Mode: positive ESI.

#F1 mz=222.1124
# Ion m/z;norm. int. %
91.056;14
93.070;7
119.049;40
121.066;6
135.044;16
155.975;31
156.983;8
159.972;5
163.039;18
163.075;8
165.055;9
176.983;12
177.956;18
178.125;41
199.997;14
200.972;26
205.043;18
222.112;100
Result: Ion formula C12H16NO3+; adduct and structure open. RT 92 s.

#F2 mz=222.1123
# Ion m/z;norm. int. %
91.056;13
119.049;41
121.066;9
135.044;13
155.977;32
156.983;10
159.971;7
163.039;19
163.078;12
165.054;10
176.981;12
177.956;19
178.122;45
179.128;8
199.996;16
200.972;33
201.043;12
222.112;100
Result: Ion formula C12H16NO3+; adduct and structure open. RT 98 s.

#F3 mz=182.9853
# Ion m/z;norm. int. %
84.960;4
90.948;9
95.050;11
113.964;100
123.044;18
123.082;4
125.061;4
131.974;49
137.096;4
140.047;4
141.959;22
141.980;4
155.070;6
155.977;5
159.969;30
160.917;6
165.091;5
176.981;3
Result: Probably not a sample metabolite as such: iron adduct ion, FeC5H7N2O2+. This scan alone may not settle the call. RT 89 s.

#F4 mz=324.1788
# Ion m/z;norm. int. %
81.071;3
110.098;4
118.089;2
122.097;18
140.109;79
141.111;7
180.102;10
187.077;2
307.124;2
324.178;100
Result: Ion formula C15H27NNaO5+; adduct and structure open. This ion alone may not settle the call. RT 94 s.

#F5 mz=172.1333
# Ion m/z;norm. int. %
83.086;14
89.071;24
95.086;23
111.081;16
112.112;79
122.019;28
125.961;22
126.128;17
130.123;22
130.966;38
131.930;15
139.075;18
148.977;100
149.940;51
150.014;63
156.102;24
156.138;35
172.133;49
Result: Ion formula C9H18NO2+; adduct and structure open. Some main peaks are unassigned, so the spectrum may be mixed. RT 92 s.

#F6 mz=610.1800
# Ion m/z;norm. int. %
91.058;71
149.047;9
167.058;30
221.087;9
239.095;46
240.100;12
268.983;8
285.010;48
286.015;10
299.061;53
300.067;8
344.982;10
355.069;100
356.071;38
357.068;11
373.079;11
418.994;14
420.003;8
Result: Reads as siloxane background ion. RT 93 s.

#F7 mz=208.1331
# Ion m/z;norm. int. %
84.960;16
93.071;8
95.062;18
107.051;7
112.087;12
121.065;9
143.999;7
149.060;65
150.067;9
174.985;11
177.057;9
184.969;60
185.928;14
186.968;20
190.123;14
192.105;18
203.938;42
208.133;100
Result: Tentative composition C12H18NO2+. Some main peaks are unassigned, so the spectrum may be mixed. RT 91 s.

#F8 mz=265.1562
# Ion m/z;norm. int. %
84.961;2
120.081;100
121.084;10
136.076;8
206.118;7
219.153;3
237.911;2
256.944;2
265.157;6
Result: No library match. Formula: undetermined. By mass alone: 136.076 C8H10NO+, 120.081 C8H10N+. RT 88 s.

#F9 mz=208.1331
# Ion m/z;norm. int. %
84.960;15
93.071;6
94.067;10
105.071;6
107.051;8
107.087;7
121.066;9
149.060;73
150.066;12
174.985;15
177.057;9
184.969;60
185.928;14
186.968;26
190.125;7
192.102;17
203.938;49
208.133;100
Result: Tentative composition C12H18NO2+. RT 85 s.

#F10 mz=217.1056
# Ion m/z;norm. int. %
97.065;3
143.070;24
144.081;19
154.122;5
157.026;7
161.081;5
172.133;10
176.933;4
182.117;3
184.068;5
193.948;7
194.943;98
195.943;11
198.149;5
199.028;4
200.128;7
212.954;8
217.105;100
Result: Reads as inorganic or metal-containing ion. This scan alone may not settle the call. RT 98 s.

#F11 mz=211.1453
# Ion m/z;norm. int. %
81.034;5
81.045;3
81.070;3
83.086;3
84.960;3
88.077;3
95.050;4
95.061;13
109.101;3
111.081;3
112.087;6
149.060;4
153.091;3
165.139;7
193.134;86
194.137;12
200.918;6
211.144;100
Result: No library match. Formula: undetermined. By mass alone: 165.139 C10H17N2+, 95.061 C5H7N2+, 95.050 C6H7O+, 81.034 C5H5O+. RT 97 s.

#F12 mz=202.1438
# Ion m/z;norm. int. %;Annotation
81.070;11;C6H9+
83.086;7;C6H11+
84.961;5;
93.070;8;C7H9+
107.086;5;C8H11+ (C2H9NO3 lost)
112.112;9;C7H14N+ (C3H6O3 lost)
121.102;7;
129.139;12;
138.128;6;C9H16N+ (CH2O2 + H2O lost)
139.075;7;C8H11O2+ (C2H9NO lost)
139.982;25;
158.060;8;
166.123;43;C10H16NO+ (2 H2O lost)
167.073;4;
167.128;7;
184.133;100;C10H18NO2+ (H2O lost)
185.136;13;
202.144;18;C10H20NO3+ (precursor)
Result: Ion C10H20NO3+, likely [M+H]+ of C10H19NO3; structure open. RT 92 s.
Structure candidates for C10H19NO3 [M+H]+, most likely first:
10-amino-9-oxodecanoic acid, NCC(=O)CCCCCCCC(=O)O 10%
not listed 90%

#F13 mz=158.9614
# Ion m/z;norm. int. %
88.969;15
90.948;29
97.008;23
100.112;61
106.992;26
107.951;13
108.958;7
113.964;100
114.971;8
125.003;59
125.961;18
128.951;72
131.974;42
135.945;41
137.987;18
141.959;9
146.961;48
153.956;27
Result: Reads as inorganic or metal-containing ion. RT 90 s.

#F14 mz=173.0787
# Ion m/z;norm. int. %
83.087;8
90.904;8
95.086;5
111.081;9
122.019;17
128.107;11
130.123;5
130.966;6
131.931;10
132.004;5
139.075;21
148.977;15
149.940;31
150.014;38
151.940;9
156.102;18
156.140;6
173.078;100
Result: Tentative composition C6H14NaO4+. This spectrum alone may not be enough to confirm it. Some main peaks are unassigned, so the spectrum may be mixed. RT 88 s.

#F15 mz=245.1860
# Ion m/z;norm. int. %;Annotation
85.029;9;C4H5O2+
86.097;100;C5H12N+
87.101;7;
95.087;3;
124.087;34;
132.029;6;
132.102;5;C6H14NO2+
166.124;3;
182.154;4;C11H20NO+ (CH5NO2 lost)
184.136;6;
193.123;5;
199.183;3;
210.149;7;C12H20NO2+ (H2O + NH3 lost)
211.136;6;
217.042;2;
223.056;6;
228.159;12;C12H22NO3+ (NH3 lost)
245.186;9;C12H25N2O3+ (precursor)
Result: [M+H]+ of C12H24N2O3; probably Leucylleucine, CC(C)CC(N)C(=O)NC(CC(C)C)C(=O)O or a near isomer. Class: Carboxylic acids and derivatives. RT 99 s.
Structure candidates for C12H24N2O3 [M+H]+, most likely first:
Leucylleucine, CC(C)CC(N)C(=O)NC(CC(C)C)C(=O)O 50%
H-Leu-Ile-OH, CCC(C)C(NC(=O)C(N)CC(C)C)C(=O)O 5%
H-Ile-Leu-OH, CCC(C)C(N)C(=O)NC(CC(C)C)C(=O)O 4%
Isoleucylisoleucine, CCC(C)C(N)C(=O)NC(C(=O)O)C(C)CC 3%
not listed 38%

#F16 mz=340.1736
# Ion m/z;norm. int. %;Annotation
80.950;1;
87.045;1;
96.082;2;
110.097;2;
120.082;2;
126.093;2;
138.093;17;
140.070;7;C7H10NO2+
156.102;57;C8H14NO2+
157.107;7;
185.081;2;
196.095;13;C8H15NNaO3+
197.100;2;
201.813;1;
340.173;100;C15H27NNaO6+ (precursor)
Result: Tentative composition C15H27NNaO6+. RT 89 s.

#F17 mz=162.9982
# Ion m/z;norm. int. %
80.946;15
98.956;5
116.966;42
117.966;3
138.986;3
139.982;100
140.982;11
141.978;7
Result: Reads as inorganic or metal-containing ion. RT 97 s.

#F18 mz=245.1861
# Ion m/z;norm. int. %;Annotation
85.029;15;C4H5O2+
86.097;100;C5H12N+
87.100;7;
124.087;14;
129.102;2;
132.102;5;C6H14NO2+
182.154;4;
184.133;8;C10H18NO2+ (C2H7NO lost)
187.096;3;
199.181;3;
202.144;3;
210.149;8;C12H20NO2+ (H2O + NH3 lost)
211.133;6;
228.159;4;C12H22NO3+ (NH3 lost)
245.186;8;C12H25N2O3+ (precursor)
Result: [M+H]+ of C12H24N2O3; a weak lead is Leucylleucine, CC(C)CC(N)C(=O)NC(CC(C)C)C(=O)O or something close to it. RT 92 s.
Structure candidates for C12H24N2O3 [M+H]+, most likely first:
Leucylleucine, CC(C)CC(N)C(=O)NC(CC(C)C)C(=O)O 50%
H-Leu-Ile-OH, CCC(C)C(NC(=O)C(N)CC(C)C)C(=O)O 5%
H-Ile-Leu-OH, CCC(C)C(N)C(=O)NC(CC(C)C)C(=O)O 4%
Isoleucylisoleucine, CCC(C)C(N)C(=O)NC(C(=O)O)C(C)CC 3%
not listed 38%

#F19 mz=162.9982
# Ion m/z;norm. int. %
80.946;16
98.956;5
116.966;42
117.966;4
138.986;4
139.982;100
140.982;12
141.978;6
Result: Reads as inorganic or metal-containing ion. RT 91 s.

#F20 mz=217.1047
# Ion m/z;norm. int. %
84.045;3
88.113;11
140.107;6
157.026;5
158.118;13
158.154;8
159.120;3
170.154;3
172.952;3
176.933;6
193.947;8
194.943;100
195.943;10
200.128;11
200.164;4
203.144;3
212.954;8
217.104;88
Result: Reads as inorganic or metal-containing ion. RT 86 s.

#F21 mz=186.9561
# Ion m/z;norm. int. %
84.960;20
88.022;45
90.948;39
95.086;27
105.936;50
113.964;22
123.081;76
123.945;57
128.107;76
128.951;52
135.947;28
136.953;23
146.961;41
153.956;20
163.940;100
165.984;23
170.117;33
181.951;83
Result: Reads as inorganic or metal-containing ion. This scan alone may not settle the call. RT 84 s.

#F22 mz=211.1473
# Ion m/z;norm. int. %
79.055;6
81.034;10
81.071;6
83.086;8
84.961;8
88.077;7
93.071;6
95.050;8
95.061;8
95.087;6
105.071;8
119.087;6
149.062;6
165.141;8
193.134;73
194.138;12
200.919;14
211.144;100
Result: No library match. Formula: undetermined. By mass alone: 83.086 C6H11+, 79.055 C6H7+. RT 91 s.

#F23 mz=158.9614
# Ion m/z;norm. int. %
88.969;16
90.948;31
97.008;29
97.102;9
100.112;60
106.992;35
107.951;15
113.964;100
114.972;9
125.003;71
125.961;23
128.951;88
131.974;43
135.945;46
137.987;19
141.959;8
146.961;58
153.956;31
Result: Reads as inorganic or metal-containing ion. RT 96 s.

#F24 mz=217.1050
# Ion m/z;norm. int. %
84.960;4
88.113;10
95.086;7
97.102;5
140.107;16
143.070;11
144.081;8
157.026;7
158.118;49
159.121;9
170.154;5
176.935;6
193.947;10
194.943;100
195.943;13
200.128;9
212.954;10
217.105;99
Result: Reads as inorganic or metal-containing ion. This scan alone may not settle the call. RT 92 s.

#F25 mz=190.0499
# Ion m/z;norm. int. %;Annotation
88.040;3;
95.086;4;
112.112;9;
116.966;12;
130.123;13;
139.982;18;
154.969;3;
162.055;100;C9H8NO2+ (CO lost)
163.058;11;
166.981;3;
167.977;35;
168.978;2;
172.133;7;
190.050;88;C10H8NO3+ (precursor)
Result: [M+H]+ of C10H7NO3, probably Kynurenic acid, O=C(O)c1cc(=O)c2ccccc2[nH]1. RT 89 s.
Structure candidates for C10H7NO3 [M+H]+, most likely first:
Kynurenic acid, O=C(O)c1cc(=O)c2ccccc2[nH]1 75%
not listed 25%

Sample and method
Species named by the depositors: Homo sapiens
Acquired on: Q Exactive
Preparation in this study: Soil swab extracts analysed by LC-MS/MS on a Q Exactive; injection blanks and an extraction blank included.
Health: post rupture
Treatment: corpse decomposition
Material: soil beneath corpse left hip
Time: 16 days since placement
Setting: pine forest
Project: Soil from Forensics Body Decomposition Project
